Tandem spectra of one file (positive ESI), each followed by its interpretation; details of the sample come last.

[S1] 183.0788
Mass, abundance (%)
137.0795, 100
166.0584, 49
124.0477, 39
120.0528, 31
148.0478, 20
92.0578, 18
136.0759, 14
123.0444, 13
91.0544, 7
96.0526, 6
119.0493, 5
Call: Low-mass fragments fit 91.0544 C7H7+. The spectrum may be mixed. RT = 476 s Energy setting: 40.

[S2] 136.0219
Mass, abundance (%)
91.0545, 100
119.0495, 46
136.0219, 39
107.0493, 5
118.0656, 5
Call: Best ion formula, uncertain: C7H6NS+. Some main peaks are unassigned, so the spectrum may be mixed. The spectrum may be mixed. RT = 477 s Energy setting: 40.

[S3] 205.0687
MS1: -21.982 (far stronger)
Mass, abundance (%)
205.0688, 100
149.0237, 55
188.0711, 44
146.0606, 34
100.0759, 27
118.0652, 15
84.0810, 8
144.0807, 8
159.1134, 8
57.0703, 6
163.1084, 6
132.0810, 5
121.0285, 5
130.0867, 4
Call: Low-mass fragments fit 144.0807 C10H10N+, 132.0810 C9H10N+, 100.0759 C5H10NO+, 84.0810 C5H10N+. Possible markers: 84.0810 (lysine or pipecolate immonium). RT = 477 s Energy setting: 40.

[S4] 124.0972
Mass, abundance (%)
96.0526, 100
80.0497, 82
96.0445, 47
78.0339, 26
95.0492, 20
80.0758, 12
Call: Not annotated. The spectrum may be mixed. RT = 477 s Energy setting: 40.

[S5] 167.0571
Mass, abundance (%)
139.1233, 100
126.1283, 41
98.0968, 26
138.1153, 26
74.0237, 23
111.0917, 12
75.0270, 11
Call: Best ion formula, uncertain: C5H12NO3S+. The selected precursor is its M+1 isotope peak. The spectrum may be mixed. RT = 477 s Energy setting: 40.

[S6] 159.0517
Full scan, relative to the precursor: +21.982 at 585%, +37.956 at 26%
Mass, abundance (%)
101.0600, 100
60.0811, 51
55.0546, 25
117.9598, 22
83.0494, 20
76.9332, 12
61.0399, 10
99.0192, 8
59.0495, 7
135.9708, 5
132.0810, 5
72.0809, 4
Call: Best ion formula, uncertain: C4H7N4O3+. This spectrum alone may not be enough to confirm it. Some main peaks are unassigned, so the spectrum may be mixed. RT = 477 s Energy setting: 40.

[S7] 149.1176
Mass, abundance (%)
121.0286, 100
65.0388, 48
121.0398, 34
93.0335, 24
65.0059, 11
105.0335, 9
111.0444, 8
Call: Best ion formula, uncertain: C7H17O3+. The spectrum may be mixed. RT = 478 s Energy setting: 40.

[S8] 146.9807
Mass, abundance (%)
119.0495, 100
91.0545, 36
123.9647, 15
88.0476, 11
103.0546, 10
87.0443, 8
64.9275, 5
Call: No confident match or formula. The spectrum may be mixed. RT = 478 s Energy setting: 40.

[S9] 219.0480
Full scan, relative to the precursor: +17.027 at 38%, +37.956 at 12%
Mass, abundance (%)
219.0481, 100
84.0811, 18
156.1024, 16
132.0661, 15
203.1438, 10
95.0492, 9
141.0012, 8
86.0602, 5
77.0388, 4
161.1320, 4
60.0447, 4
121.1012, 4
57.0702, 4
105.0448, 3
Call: Neutral losses: C6H6 to 141.0012. Low-mass fragments fit 95.0492 C6H7O+, 77.0388 C6H5+, 60.0447 C2H6NO+. RT = 478 s Energy setting: 40.

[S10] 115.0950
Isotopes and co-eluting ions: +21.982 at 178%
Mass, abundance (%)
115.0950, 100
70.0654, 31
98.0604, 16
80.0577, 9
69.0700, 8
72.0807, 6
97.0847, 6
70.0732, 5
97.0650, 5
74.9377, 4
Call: Neutral losses: H2O to 97.0847, H2O + NH3 to 80.0577, CH3NO to 70.0732. RT = 478 s Energy setting: 40.

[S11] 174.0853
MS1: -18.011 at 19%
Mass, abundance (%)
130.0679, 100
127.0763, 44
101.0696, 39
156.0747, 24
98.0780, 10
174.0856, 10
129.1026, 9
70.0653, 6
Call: Neutral losses: H2O to 156.0747. RT = 479 s Energy setting: 40.

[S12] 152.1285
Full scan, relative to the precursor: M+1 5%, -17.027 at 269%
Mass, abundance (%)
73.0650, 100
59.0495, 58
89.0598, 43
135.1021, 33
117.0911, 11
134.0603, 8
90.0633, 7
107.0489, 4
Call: [M+NH4]+ of C6H14O3; a weak lead is 2-(2-Ethoxyethoxy)ethanol, CCOCCOCCO or something close to it. Estimated probability 0.52. RT = 479 s Energy setting: 40.
Possible structures for C6H14O3 [M+NH4]+ (probability): 2-(2-Ethoxyethoxy)ethanol, CCOCCOCCO: 0.47; not listed: 0.53
Assigned peaks: 135.1021 C6H15O3+; 117.0911 C6H13O2+; 89.0598 C4H9O2+; 73.0650 C4H9O+; 59.0495 C3H7O+

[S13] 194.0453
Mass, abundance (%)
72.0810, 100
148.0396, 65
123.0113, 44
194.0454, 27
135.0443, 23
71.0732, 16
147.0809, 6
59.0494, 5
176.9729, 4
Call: The ion is C9H8NO4+. The spectrum may be mixed. RT = 479 s Energy setting: 40.

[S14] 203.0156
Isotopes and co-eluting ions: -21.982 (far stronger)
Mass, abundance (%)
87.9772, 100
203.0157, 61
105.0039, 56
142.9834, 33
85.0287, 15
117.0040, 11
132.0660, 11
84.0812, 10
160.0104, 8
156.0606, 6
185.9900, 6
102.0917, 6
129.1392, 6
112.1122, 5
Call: Unassigned. RT = 480 s Energy setting: 40.

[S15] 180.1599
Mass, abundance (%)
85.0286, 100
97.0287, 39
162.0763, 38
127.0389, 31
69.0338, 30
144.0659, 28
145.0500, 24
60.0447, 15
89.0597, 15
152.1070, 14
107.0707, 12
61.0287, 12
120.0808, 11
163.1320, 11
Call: Low-mass fragments fit 107.0707 C4H11O3+. The spectrum may be mixed. RT = 480 s Energy setting: 40.

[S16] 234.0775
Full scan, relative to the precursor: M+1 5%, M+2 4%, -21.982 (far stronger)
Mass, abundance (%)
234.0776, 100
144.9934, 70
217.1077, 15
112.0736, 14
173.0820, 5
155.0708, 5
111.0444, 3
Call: Ion C7H17NNaO4S+, likely [M+Na]+ of C7H17NO4S; structure open. Estimated probability 0.76. RT = 480 s Energy setting: 40.
Possible structures for C7H17NO4S [M+Na]+ (probability): C[N+](C)(CCO)CCCS(=O)(=O)[O-]: 0.35; not listed: 0.65
Assigned peaks: 234.0776 C7H17NNaO4S+ precursor; 144.9934 C3H6NaO3S+; 112.0736 C4H11NNaO+; 111.0444 C6H7O2+

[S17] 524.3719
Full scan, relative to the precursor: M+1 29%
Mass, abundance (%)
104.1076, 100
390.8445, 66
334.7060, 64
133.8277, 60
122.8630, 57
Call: The ion is C26H55NO7P+. Some main peaks are unassigned, so the spectrum may be mixed. RT = 481 s Energy setting: 40.

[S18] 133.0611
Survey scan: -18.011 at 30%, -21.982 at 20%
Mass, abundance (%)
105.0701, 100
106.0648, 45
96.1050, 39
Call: Best ion formula, uncertain: C4H9N2O3+. RT = 481 s Energy setting: 40.

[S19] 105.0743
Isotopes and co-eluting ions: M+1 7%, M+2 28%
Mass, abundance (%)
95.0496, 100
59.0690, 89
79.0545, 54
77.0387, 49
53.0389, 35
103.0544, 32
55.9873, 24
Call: Neutral losses: CH2O2 to 59.0690. RT = 481 s Energy setting: 40.

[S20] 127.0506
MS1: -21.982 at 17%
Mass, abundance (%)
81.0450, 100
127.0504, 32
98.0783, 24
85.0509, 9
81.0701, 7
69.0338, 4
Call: Ion C5H7N2O2+, likely [M+H]+ of C5H6N2O2; structure open. Estimated probability 0.90. RT = 481 s Energy setting: 40.
Possible structures for C5H6N2O2 [M+H]+ (probability): 1-Imidazoleacetic acid, O=C(O)Cn1ccnc1: 0.16; 4-imidazoleacetic acid, O=C(O)Cc1cnc[nH]1: 0.12; not listed: 0.72
Assigned peaks: 127.0504 C5H7N2O2+ precursor; 81.0450 C4H5N2+; 69.0338 C4H5O+

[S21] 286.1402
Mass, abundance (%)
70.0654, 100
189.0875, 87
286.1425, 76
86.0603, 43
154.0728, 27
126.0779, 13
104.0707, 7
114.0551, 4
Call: Ranked ion formulas (unconfirmed): C12H20N3O5+ (score 0.83, explains 64%). Top candidate: [M+H]+ of C12H19N3O5. Under C12H20N3O5+: main product ions: 189.0875 C7H13N2O4+, 114.0551 C5H8NO2+, 104.0707 C4H10NO2+, 86.0603 C4H8NO+, 70.0654 C4H8N+. RT = 482 s Energy setting: 40.

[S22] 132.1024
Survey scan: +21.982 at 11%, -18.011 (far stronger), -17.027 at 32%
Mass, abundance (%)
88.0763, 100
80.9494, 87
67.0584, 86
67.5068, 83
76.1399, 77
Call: The ion is C6H14NO2+. Some main peaks are unassigned, so the spectrum may be mixed. RT = 484 s Energy setting: 40.

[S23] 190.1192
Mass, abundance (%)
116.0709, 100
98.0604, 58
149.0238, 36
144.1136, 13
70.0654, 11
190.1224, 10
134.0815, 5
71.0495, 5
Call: Ion C7H16N3O3+, likely [M+H]+ of C7H15N3O3; structure open. Estimated probability 0.86. The spectrum may be mixed. RT = 484 s Energy setting: 40.
Assigned peaks: 144.1136 C6H14N3O+; 134.0815 C5H12NO3+; 116.0709 C5H10NO2+; 98.0604 C5H8NO+; 71.0495 C4H7O+; 70.0654 C4H8N+

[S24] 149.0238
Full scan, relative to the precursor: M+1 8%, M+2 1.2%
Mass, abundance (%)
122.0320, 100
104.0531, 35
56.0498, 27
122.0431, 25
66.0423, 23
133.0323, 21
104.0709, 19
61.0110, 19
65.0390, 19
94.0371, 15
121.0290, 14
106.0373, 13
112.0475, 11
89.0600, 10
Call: Best ion formula, uncertain: C8H5O3+. Some main peaks are unassigned, so the spectrum may be mixed. RT = 484 s Energy setting: 40.

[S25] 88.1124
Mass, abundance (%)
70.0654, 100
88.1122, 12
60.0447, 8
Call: The ion is C5H14N+. The spectrum may be mixed. RT = 485 s Energy setting: 40.

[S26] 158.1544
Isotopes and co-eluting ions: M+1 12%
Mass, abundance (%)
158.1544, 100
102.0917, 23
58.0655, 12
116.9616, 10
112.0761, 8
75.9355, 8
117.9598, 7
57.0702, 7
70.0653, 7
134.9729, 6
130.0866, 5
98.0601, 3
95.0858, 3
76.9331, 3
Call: Best ion formula, uncertain: C9H20NO+. Estimated probability 0.59. RT = 485 s Energy setting: 40.
Assigned peaks: 158.1544 C9H20NO+ precursor; 102.0917 C5H12NO+; 95.0858 C7H11+; 70.0653 C4H8N+; 58.0655 C3H8N+; 57.0702 C4H9+

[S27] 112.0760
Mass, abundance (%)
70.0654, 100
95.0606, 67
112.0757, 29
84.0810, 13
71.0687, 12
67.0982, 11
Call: Ion C6H10NO+, likely [M+H]+ of C6H9NO; structure open. Estimated probability 0.79. The spectrum may be mixed. RT = 486 s Energy setting: 40.
Possible structures for C6H9NO [M+H]+ (probability): Cc1nc(C)c(C)o1: 0.41; N-buta-1,2-dienylacetamide, CC=C=CNC(C)=O: 0.03; not listed: 0.56
Assigned peaks: 112.0757 C6H10NO+ precursor; 84.0810 C5H10N+; 70.0654 C4H8N+

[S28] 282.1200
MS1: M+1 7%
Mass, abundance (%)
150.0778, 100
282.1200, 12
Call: Best ion formula, uncertain: C11H16N5O4+. Estimated probability 0.76. RT = 486 s Energy setting: 40.
Assigned peaks: 282.1200 C11H16N5O4+ precursor; 150.0778 C6H8N5+

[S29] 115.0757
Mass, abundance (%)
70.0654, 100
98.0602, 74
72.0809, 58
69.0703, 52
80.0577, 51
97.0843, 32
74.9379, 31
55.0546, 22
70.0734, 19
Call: Neutral losses: CH2O2 to 69.0703. Low-mass fragments fit 70.0654 C4H8N+, 69.0703 C5H9+, 55.0546 C4H7+. Possible markers: 70.0654 (proline immonium). The spectrum may be mixed. RT = 487 s Energy setting: 40.

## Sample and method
Acquired on: Thermo Q Exactive HF-X Orbitrap
Run type: pooled QC
Method: positive ion data-dependent MS/MS
This injection: chromatography: HILIC; SeQuant ZIC- pHILIC (150 x 2.1mm,5um); material: Blood (serum)
Project: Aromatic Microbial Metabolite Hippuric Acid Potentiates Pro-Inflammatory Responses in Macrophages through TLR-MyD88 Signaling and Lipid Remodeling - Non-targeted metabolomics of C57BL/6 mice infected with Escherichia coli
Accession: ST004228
